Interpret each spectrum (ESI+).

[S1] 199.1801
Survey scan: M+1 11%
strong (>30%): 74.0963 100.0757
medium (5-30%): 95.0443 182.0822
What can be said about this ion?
Likely formula C11H22N2O ([M+H]+, ion C11H23N2O+). Likely class: Organic carbonic acids and derivatives. Estimated probability 0.74. Elutes at 13.7 min. Energy setting: 50.
Candidates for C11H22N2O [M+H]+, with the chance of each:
  3-cyclohexyl-1,1-diethylurea, CCN(CC)C(=O)NC1CCCCC1, p=0.37
  something else, p=0.63
Annotated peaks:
  74.0963 = C4H12N+
  100.0757 = C5H10NO+ loss of C6H13N

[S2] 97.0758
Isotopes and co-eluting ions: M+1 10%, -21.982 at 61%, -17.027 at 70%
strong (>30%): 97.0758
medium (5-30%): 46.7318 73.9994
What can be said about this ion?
Composition C5H9N2+; not identified further. A better scan would help confirm this. Elutes at 13.7 min. Energy setting: 50.

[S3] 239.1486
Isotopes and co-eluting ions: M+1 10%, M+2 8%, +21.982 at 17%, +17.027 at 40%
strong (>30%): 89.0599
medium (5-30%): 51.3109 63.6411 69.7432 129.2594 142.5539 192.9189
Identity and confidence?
Composition C10H23O6+; not identified further. A better scan would help confirm this. Much of the strong signal is not assigned to this ion. Elutes at 13.7 min. Energy setting: 50.

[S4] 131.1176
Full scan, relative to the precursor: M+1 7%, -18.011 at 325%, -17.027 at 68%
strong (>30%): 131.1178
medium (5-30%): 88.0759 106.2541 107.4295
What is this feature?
Tentatively 1-Piperazineethanol, OCCN1CCNCC1 or a related isomer (C6H14N2O, [M+H]+). A better scan would help confirm this. Estimated probability 0.60. Elutes at 13.7 min. Energy setting: 50.
Candidates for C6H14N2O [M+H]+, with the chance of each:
  1-Piperazineethanol, OCCN1CCNCC1, p=0.42
  2-[2-(ethylideneamino)ethylamino]ethanol, CC=NCCNCCO, p=0.03
  something else, p=0.55
Annotated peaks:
  88.0759 = C4H10NO+ loss of C2H5N
  131.1178 = precursor

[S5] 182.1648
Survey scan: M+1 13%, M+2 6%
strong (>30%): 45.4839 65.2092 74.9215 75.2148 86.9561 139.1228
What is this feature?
Ion formula probably C10H20N3+. Much of the strong signal is not assigned to this ion. Elutes at 13.7 min. Energy setting: 50.

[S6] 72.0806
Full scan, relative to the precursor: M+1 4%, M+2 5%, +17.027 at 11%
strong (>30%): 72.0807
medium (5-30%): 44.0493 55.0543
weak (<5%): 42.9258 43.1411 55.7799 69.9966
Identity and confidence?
Likely formula C4H9N ([M+H]+, ion C4H10N+). Estimated probability 0.84. Elutes at 13.7 min. Energy setting: 50.
Candidates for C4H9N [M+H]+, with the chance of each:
  Pyrrolidine, C1CCNC1, p=0.18
  something else, p=0.82
Annotated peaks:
  44.0493 = C2H6N+ loss of C2H4
  55.0543 = C4H7+ loss of NH3
  72.0807 = precursor

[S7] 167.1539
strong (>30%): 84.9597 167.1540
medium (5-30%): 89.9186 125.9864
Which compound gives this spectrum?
Ion formula probably C10H19N2+. Much of the strong signal is not assigned to this ion. The spectrum may be mixed. Elutes at 13.7 min. Energy setting: 50.

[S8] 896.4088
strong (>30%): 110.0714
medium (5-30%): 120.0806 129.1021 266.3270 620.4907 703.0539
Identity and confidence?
Small ions: 129.1021 C6H13N2O+, 120.0806 C8H10N+, 110.0714 C5H8N3+. No confident formula. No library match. The spectrum may be mixed. Elutes at 13.7 min. Energy setting: 50.

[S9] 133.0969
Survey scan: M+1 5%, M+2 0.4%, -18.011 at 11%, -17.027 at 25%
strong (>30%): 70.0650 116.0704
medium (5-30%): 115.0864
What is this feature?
Likely Ornithine, NCCCC(N)C(=O)O (C5H12N2O2, [M+H]+). Likely class: Carboxylic acids and derivatives. Estimated probability 0.83. Elutes at 13.8 min. Energy setting: 50.
Candidates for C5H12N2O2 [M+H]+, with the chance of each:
  Ornithine, NCCCC(N)C(=O)O, p=0.83
  something else, p=0.17
Annotated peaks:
  70.0650 = C4H8N+ loss of CH5NO2
  115.0864 = C5H11N2O+ loss of H2O
  116.0704 = C5H10NO2+ loss of NH3

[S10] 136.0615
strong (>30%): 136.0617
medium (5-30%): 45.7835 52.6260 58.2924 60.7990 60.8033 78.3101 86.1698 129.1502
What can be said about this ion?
Composition C5H6N5+; not identified further. A better scan would help confirm this. Elutes at 13.7 min. Energy setting: 50.

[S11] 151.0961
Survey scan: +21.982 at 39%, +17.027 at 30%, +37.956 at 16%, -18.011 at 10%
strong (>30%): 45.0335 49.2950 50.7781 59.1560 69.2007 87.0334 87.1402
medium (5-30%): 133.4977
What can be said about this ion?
Composition C6H15O4+; not identified further. A better scan would help confirm this. Much of the strong signal is not assigned to this ion. Elutes at 13.7 min. Energy setting: 50.

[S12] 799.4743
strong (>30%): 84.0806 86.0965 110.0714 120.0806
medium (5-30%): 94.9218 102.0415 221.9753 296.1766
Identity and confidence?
Small ions: 120.0806 C8H10N+, 110.0714 C5H8N3+, 86.0965 C5H12N+, 84.0806 C5H10N+. No confident formula. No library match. The spectrum may be mixed. Elutes at 13.7 min. Energy setting: 50.

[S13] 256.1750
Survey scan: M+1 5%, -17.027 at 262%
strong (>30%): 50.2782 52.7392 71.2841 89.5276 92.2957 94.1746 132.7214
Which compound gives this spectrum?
Composition C10H26NO6+; not identified further. This ion alone may not settle the call. Much of the strong signal is not assigned to this ion. Elutes at 13.7 min. Energy setting: 50.

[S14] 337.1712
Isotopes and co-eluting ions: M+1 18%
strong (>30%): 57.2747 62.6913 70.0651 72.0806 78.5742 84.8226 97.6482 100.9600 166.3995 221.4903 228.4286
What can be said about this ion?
Composition C12H25N4O7+; not identified further. A better scan would help confirm this. Much of the strong signal is not assigned to this ion. Elutes at 13.7 min. Energy setting: 50.

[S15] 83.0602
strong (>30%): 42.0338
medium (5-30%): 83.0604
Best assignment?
Composition C4H7N2+; not identified further. A better scan would help confirm this. Estimated probability 0.98. Elutes at 13.7 min. Energy setting: 50.
Annotated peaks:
  42.0338 = C2H4N+ loss of C2H3N
  83.0604 = precursor

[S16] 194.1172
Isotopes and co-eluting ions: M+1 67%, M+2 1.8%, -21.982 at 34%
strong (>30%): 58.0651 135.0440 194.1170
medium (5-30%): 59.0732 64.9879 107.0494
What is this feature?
Precursor loses C3H9N to 135.0440. Small ions: 107.0494 C7H7O+, 58.0651 C3H8N+. No confident formula. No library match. Elutes at 13.7 min. Energy setting: 50.

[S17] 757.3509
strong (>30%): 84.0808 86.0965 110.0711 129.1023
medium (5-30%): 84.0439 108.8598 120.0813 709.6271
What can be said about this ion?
Small ions: 129.1023 C6H13N2O+, 110.0711 C5H8N3+, 86.0965 C5H12N+, 84.0808 C5H10N+, 84.0439 C4H6NO+. No confident formula. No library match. Elutes at 13.7 min. Energy setting: 50.

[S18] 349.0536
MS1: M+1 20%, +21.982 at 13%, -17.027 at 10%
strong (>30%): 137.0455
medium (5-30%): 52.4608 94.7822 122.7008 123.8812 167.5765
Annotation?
Likely Inosine-5'-monophosphate, O=c1nc[nH]c2c1ncn2C1OC(COP(=O)(O)O)C(O)C1O (C10H13N4O8P, [M+H]+). Likely class: Purine nucleotides. A better scan would help confirm this. Estimated probability 0.82. Elutes at 13.7 min. Energy setting: 50.
Candidates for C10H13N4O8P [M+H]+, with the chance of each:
  Inosine-5'-monophosphate, O=c1nc[nH]c2c1ncn2C1OC(COP(=O)(O)O)C(O)C1O, p=0.82
  something else, p=0.18
Annotated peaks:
  137.0455 = C5H5N4O+

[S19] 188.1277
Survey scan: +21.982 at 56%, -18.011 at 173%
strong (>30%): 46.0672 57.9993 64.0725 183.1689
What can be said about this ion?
Ion formula probably C9H18NO3+. Much of the strong signal is not assigned to this ion. Elutes at 13.7 min. Energy setting: 50.

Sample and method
Organism or sample type: Homo sapiens (uninfected)
Instrument: Thermo Orbitrap Exploris 240
Treatment: vehicle (DMSO)
Health: uninfected
Material: red blood cells
Time: 8 h
Sample: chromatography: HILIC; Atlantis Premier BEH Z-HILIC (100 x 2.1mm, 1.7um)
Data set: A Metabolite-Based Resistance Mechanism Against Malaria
